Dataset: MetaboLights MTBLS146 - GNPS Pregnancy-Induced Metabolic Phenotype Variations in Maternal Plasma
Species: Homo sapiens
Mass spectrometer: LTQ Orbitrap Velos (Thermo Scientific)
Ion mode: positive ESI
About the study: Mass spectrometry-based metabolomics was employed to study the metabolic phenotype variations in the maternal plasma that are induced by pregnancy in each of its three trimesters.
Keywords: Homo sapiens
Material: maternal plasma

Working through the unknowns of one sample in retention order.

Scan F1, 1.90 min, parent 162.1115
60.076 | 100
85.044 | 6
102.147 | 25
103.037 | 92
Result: Ion formula probably C7H16NO3+. This scan alone may not settle the call. Much of the strong signal is not assigned to this ion.

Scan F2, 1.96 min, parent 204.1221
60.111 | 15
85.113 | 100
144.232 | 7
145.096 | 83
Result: Ion formula C9H18NO4+; adduct and structure open. This scan alone may not settle the call. Much of the strong signal is not assigned to this ion.

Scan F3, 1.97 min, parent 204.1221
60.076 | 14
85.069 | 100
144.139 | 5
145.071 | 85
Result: Ion formula C9H18NO4+; adduct and structure open. This scan alone may not settle the call. Much of the strong signal is not assigned to this ion.

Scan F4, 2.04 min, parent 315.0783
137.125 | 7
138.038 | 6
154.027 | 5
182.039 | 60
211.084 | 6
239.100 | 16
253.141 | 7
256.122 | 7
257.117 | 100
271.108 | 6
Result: Ion formula probably C10H16N2NaO8+. This scan alone may not settle the call. Much of the strong signal is not assigned to this ion.

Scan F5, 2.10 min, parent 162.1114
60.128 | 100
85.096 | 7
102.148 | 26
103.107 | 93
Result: Ion formula probably C7H16NO3+. This scan alone may not settle the call. Much of the strong signal is not assigned to this ion.

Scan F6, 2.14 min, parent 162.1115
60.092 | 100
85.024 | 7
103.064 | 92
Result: Ion formula probably C7H16NO3+. This scan alone may not settle the call. Much of the strong signal is not assigned to this ion.

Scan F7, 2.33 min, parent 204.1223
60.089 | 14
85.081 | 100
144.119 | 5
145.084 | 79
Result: Ion formula C9H18NO4+; adduct and structure open. This scan alone may not settle the call. Much of the strong signal is not assigned to this ion.

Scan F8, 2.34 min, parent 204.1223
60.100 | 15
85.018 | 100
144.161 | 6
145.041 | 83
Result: Ion formula C9H18NO4+; adduct and structure open. This scan alone may not settle the call. Much of the strong signal is not assigned to this ion.

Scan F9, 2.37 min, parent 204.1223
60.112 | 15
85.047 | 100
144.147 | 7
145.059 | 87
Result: Ion formula C9H18NO4+; adduct and structure open. This scan alone may not settle the call. Much of the strong signal is not assigned to this ion.

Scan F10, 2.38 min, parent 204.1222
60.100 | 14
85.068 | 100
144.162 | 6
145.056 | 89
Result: Ion formula C9H18NO4+; adduct and structure open. This scan alone may not settle the call. Much of the strong signal is not assigned to this ion.

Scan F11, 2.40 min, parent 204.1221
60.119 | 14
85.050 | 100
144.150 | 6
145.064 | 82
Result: Ion formula C9H18NO4+; adduct and structure open. This scan alone may not settle the call.

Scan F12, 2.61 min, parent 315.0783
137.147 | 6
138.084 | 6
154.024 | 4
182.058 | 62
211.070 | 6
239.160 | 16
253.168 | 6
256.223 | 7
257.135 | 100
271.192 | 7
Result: Ion formula probably C10H16N2NaO8+. This scan alone may not settle the call. Much of the strong signal is not assigned to this ion.

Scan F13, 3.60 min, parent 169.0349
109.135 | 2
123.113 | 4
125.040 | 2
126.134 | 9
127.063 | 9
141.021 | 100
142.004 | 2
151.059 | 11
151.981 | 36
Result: Ion formula probably C5H5N4O3+. This scan alone may not settle the call. Much of the strong signal is not assigned to this ion.

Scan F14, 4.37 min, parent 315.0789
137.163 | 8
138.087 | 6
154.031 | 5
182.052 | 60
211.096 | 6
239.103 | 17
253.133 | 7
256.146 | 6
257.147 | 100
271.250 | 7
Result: Ion formula C10H16N2NaO8+; adduct and structure open. This scan alone may not settle the call. Much of the strong signal is not assigned to this ion.

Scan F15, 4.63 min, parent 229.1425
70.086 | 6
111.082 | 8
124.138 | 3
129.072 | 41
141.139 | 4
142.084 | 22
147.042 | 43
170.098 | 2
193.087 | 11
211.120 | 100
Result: Ion formula C12H21O4+; adduct and structure open. This scan alone may not settle the call. Much of the strong signal is not assigned to this ion.

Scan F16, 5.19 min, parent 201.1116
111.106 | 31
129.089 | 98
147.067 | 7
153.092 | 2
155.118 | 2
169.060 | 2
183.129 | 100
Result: Ion formula probably C10H17O4+. This scan alone may not settle the call. Much of the strong signal is not assigned to this ion.

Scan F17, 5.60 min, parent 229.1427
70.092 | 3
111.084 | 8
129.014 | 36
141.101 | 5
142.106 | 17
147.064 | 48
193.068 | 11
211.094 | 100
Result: Ion formula probably C12H21O4+. This scan alone may not settle the call. Much of the strong signal is not assigned to this ion.

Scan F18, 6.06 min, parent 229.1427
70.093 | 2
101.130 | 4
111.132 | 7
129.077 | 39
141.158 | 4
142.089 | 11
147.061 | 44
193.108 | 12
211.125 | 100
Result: Ion formula probably C12H21O4+. This scan alone may not settle the call. Much of the strong signal is not assigned to this ion.

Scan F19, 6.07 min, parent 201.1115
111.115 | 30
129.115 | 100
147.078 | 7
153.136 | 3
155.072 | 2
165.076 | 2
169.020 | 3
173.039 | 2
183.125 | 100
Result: Ion formula probably C10H17O4+. This scan alone may not settle the call. Much of the strong signal is not assigned to this ion.

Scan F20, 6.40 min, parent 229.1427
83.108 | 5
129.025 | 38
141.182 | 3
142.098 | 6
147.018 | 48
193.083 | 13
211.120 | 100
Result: Ion formula probably C12H21O4+. This scan alone may not settle the call. Much of the strong signal is not assigned to this ion.

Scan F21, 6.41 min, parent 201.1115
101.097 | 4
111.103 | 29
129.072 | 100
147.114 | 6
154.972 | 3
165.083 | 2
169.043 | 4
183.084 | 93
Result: Ion formula probably C10H17O4+. This scan alone may not settle the call. Much of the strong signal is not assigned to this ion.

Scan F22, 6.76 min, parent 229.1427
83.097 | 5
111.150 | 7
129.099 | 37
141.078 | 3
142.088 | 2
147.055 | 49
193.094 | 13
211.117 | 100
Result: Ion formula C12H21O4+; adduct and structure open. This scan alone may not settle the call. Much of the strong signal is not assigned to this ion.

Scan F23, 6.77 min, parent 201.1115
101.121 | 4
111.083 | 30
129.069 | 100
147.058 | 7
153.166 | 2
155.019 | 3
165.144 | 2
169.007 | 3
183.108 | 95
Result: Ion formula probably C10H17O4+. This scan alone may not settle the call. Much of the strong signal is not assigned to this ion.

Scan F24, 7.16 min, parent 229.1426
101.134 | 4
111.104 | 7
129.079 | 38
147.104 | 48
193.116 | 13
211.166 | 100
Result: Ion formula C12H21O4+; adduct and structure open. This scan alone may not settle the call. Much of the strong signal is not assigned to this ion.

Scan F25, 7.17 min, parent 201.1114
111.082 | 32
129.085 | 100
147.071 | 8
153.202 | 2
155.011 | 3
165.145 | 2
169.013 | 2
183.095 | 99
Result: Ion formula probably C10H17O4+. This scan alone may not settle the call. Much of the strong signal is not assigned to this ion.

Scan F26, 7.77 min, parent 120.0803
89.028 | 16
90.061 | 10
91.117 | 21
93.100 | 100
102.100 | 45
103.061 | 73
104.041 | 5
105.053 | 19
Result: Ion formula probably C8H10N+. This scan alone may not settle the call. Much of the strong signal is not assigned to this ion.

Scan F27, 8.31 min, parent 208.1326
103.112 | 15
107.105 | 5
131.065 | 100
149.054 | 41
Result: Ion formula probably C12H18NO2+. This scan alone may not settle the call. Much of the strong signal is not assigned to this ion.

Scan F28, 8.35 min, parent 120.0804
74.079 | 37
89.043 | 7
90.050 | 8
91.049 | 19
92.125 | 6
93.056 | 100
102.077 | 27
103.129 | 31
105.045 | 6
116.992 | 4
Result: Ion formula probably C8H10N+. This scan alone may not settle the call.

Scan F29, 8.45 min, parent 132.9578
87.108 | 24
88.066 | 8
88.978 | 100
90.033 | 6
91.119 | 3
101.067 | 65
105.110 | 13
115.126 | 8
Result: Likely inorganic or metal-containing ion. This scan alone may not settle the call. (p = 0.72)

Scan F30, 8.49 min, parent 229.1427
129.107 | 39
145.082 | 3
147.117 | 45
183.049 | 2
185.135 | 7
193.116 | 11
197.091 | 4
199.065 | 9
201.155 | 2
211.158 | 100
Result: Ion formula probably C12H21O4+. This scan alone may not settle the call. Much of the strong signal is not assigned to this ion.
